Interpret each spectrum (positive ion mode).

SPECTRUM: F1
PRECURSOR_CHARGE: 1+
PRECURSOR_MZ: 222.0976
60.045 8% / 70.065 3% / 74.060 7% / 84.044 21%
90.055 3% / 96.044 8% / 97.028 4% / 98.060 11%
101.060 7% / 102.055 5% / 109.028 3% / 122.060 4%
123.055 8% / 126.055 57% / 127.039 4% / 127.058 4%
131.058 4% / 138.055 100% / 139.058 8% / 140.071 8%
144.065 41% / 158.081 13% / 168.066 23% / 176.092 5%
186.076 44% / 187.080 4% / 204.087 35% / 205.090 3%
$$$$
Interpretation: Losses from the precursor: H2O to 204.087, 2 H2O to 186.076, 3 H2O to 168.066, CH2O2 + H2O to 158.081. Likely N-acetylglucosamine, CC(=O)NC1C(O)OC(CO)C(O)C1O or a close isomer (C8H15NO6, [M+H]+). Likely class: Organooxygen compounds. Retention time: 0.3 min.

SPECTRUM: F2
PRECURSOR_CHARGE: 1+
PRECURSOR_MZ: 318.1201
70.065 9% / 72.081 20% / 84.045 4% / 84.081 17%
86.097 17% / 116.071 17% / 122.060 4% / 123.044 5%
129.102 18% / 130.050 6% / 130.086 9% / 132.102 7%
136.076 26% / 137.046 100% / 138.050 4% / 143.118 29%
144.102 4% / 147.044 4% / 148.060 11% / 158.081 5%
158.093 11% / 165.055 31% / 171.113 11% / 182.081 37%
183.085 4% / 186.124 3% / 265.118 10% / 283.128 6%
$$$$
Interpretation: By mass alone: 116.071 C5H10NO2+, 86.097 C5H12N+, 72.081 C4H10N+. Retention time: 0.4 min.

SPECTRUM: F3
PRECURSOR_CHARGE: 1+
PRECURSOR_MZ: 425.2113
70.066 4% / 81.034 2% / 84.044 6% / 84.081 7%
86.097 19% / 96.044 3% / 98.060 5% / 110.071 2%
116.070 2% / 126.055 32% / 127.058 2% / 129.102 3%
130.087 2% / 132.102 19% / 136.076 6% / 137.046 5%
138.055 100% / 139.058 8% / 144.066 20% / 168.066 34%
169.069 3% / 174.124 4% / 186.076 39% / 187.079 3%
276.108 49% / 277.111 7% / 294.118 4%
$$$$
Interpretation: By mass alone: 144.066 C6H10NO3+, 86.097 C5H12N+, 84.081 C5H10N+. Retention time: 0.4 min.

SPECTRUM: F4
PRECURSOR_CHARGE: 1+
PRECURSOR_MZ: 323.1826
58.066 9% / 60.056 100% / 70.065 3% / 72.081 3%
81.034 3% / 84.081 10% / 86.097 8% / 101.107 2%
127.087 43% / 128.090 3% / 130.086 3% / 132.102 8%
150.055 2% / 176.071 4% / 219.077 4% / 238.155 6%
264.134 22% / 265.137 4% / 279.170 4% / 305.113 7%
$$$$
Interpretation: Best ion formula, uncertain: C14H23N6O3+. Retention time: 0.4 min.

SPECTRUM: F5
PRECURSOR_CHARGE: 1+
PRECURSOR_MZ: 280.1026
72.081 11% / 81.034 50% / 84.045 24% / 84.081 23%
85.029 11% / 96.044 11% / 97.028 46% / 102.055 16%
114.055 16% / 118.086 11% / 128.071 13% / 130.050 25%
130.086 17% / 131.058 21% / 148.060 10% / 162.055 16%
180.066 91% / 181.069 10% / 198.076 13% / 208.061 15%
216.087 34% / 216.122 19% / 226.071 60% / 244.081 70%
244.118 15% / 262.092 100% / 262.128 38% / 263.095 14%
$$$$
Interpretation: Losses from the precursor: H2O to 262.092, 2 H2O to 244.081, 3 H2O to 226.071, CH2O2 + H2O to 216.087. C10H18NO8+; most likely C10H17NO8 as [M+H]+. No structure assigned. This scan alone may not settle the call. Retention time: 0.3 min.
Candidates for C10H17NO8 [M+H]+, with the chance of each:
O=C(O)CCC(NCC1(O)OCC(O)C1O)C(=O)O (in silico) 0.06
O=C(O)CCC(NCC(=O)C(O)C(O)CO)C(=O)O (in silico) 0.03
NC(CCC(=O)O)C(=O)OCC1OC(O)C(O)C1O 0.03
none of these 0.88

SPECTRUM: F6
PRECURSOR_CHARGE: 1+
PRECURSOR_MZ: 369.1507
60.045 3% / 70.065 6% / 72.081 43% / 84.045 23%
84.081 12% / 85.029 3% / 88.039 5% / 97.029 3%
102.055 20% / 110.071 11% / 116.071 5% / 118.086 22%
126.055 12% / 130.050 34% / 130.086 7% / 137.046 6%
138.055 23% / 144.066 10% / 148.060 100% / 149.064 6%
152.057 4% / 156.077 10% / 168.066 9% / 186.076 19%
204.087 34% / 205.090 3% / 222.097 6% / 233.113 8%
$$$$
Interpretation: Best ion formula, uncertain: C13H25N2O10+. This ion alone may not settle the call. Retention time: 0.3 min.

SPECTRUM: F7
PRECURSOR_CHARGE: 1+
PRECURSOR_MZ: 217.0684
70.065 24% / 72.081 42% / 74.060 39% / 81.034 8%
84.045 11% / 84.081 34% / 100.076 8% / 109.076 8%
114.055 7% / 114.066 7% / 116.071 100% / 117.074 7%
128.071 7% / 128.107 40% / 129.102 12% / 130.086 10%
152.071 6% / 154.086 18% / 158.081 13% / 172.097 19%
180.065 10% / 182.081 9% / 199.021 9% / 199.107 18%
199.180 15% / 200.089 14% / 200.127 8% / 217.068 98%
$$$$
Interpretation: By mass alone: 84.045 C4H6NO+, 74.060 C3H8NO+, 70.065 C4H8N+. Retention time: 0.3 min.

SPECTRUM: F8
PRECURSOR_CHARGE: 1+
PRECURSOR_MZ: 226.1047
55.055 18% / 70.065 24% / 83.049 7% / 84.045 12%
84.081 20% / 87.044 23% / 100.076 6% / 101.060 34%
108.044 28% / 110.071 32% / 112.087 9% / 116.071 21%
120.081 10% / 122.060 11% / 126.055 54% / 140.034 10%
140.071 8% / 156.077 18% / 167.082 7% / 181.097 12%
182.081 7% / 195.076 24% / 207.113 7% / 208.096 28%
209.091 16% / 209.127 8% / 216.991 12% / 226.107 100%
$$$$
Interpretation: C9H17NNaO4+; most likely C9H17NO4 as [M+Na]+. No structure assigned. Likely class: Carboxylic acids and derivatives. This ion alone may not settle the call. Retention time: 0.4 min.

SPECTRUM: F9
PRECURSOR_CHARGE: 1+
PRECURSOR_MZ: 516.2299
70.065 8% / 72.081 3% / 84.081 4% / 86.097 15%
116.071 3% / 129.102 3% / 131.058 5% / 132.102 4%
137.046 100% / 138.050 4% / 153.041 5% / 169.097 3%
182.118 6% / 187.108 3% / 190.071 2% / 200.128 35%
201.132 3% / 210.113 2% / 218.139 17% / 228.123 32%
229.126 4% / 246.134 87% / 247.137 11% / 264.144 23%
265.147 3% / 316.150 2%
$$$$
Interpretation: Best ion formula, uncertain: C20H38NO14+. This scan alone may not settle the call. Retention time: 0.4 min.

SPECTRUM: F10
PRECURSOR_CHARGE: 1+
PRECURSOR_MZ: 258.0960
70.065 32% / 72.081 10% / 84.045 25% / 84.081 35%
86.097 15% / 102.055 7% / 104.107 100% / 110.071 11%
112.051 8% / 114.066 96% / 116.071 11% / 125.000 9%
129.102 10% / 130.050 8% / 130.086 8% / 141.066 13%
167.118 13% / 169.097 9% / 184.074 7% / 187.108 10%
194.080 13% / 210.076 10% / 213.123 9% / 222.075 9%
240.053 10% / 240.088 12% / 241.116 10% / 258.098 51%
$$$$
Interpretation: Losses from the precursor: CH2O2 + H2O to 194.080. Best ion formula, uncertain: C11H16NO6+. This ion alone may not settle the call. Retention time: 0.3 min.

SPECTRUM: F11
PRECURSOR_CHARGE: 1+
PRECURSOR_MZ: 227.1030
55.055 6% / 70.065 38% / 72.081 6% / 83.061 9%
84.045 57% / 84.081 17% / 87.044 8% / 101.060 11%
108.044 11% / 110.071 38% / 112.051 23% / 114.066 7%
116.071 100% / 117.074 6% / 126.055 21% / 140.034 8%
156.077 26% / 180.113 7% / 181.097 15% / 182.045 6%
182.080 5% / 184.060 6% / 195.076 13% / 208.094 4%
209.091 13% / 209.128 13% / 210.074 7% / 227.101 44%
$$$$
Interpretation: Losses from the precursor: CH4O to 195.076, CH2O2 to 181.097. C10H15N2O4+; most likely C10H14N2O4 as [M+H]+. No structure assigned. Likely class: Carboxylic acids and derivatives. Retention time: 0.4 min.

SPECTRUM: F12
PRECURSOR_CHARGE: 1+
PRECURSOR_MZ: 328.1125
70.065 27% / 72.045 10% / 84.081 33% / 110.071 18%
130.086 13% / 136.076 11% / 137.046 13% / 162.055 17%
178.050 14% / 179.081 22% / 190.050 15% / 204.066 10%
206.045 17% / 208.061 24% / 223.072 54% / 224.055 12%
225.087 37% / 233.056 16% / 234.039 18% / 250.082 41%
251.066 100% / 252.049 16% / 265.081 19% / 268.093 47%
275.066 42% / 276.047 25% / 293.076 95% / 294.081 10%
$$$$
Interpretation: Reads as metal adduct ion. Retention time: 0.4 min.

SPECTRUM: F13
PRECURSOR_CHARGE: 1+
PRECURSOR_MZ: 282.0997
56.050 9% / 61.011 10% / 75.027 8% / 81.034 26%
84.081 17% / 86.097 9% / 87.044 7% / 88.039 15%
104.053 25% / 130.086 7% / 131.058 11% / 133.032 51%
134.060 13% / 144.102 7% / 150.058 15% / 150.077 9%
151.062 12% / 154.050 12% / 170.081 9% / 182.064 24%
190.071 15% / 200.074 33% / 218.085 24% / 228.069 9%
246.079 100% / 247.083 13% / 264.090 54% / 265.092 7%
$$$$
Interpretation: Losses from the precursor: H2O to 264.090, 2 H2O to 246.079, CH2O2 + H2O to 218.085, C5H8O4 to 150.058. C10H20NO6S+; most likely C10H19NO6S as [M+H]+. No structure assigned. Retention time: 0.4 min.
Candidates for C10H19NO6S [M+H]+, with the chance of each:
CSCCC(NCC(=O)C(O)C(O)CO)C(=O)O 0.12
none of these 0.88

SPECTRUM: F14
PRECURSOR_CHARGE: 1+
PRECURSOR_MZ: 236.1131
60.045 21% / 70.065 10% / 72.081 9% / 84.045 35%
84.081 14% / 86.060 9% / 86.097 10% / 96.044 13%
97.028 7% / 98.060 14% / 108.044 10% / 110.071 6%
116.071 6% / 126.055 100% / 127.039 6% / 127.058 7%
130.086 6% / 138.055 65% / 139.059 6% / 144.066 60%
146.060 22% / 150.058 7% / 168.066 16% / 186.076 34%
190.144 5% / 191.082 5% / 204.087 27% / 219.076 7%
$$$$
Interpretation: Losses from the precursor: CH4O to 204.087. Likely Methyl 2-acetamido-2-deoxy-glucopyranoside, COC1OC(CO)C(O)C(O)C1NC(C)=O or a close isomer (C9H17NO6, [M+H]+). Likely class: Organooxygen compounds. Retention time: 0.4 min.
Candidates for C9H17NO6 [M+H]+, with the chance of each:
Methyl 2-acetamido-2-deoxy-glucopyranoside, COC1OC(CO)C(O)C(O)C1NC(C)=O 0.29
COC1OC(CO)C(O)C(NC(C)=O)C1O 0.04
COC1OC(C(O)CO)C(O)C1NC(C)=O 0.03
none of these 0.64

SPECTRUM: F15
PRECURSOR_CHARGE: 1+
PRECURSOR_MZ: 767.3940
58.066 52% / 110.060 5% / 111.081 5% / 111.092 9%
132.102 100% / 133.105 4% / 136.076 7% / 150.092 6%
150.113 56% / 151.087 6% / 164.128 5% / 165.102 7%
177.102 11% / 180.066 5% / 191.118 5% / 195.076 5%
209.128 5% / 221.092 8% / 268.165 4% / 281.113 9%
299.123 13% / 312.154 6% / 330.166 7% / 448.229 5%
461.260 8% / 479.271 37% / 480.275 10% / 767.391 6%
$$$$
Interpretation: By mass alone: 150.113 C6H16NO3+, 111.092 C6H11N2+, 58.066 C3H8N+. Retention time: 0.4 min.

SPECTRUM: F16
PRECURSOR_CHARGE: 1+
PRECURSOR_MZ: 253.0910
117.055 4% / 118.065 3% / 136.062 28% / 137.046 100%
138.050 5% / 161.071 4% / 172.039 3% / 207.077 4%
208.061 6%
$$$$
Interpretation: [M+H]+ of C10H12N4O4; best candidate, uncertain: Deoxyinosine, O=c1[nH]cnc2c1ncn2C1CC(O)C(CO)O1. Likely class: Purine nucleosides. Retention time: 0.4 min.
Candidates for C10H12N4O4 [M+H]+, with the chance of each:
Deoxyinosine, O=c1[nH]cnc2c1ncn2C1CC(O)C(CO)O1 0.60
none of these 0.40

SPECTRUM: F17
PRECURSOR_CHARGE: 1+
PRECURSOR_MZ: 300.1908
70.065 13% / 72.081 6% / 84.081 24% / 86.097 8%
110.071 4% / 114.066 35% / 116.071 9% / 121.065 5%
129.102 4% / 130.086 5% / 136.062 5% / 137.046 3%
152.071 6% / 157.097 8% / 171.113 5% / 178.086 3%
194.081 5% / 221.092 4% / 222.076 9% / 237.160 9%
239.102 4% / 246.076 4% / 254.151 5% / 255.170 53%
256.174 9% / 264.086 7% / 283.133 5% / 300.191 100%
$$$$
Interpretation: Losses from the precursor: CH3NO to 255.170. Best ion formula, uncertain: C14H26N3O4+. This scan alone may not settle the call. Retention time: 0.4 min.

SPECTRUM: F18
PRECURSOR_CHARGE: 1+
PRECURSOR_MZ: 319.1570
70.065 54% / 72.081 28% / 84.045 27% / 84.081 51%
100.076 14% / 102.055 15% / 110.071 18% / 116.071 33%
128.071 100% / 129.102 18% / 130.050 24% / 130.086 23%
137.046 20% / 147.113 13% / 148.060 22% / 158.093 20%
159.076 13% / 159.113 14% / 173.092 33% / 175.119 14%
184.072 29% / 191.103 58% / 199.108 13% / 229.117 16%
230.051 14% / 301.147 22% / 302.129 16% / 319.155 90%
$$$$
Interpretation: Losses from the precursor: H2O to 301.147. By mass alone: 116.071 C5H10NO2+, 84.081 C5H10N+, 70.065 C4H8N+. Retention time: 0.3 min.

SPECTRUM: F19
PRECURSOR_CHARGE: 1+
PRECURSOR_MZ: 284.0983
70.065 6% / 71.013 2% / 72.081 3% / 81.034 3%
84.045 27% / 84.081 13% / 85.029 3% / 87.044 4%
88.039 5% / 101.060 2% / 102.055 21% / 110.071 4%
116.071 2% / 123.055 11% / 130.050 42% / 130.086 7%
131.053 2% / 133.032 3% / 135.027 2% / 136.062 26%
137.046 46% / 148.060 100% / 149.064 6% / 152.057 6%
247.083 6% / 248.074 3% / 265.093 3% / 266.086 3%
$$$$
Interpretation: [M+H]+ of C10H13N5O5; best candidate, uncertain: Guanosine, Nc1nc2c(ncn2C2OC(CO)C(O)C2O)c(=O)[nH]1. This scan alone may not settle the call. Retention time: 0.3 min.
Candidates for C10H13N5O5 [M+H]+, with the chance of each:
Guanosine, Nc1nc2c(ncn2C2OC(CO)C(O)C2O)c(=O)[nH]1 0.56
none of these 0.44

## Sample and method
Source: Mus musculus
Instrument: Q Exactive
Preparation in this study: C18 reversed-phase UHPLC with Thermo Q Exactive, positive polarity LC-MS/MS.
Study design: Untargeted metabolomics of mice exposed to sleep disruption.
Strain: C57BL/6N
Method: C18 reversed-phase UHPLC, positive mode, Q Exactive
Treatment: sleep disruption (group not specified)
Title: ONR MouseStudy
Accession: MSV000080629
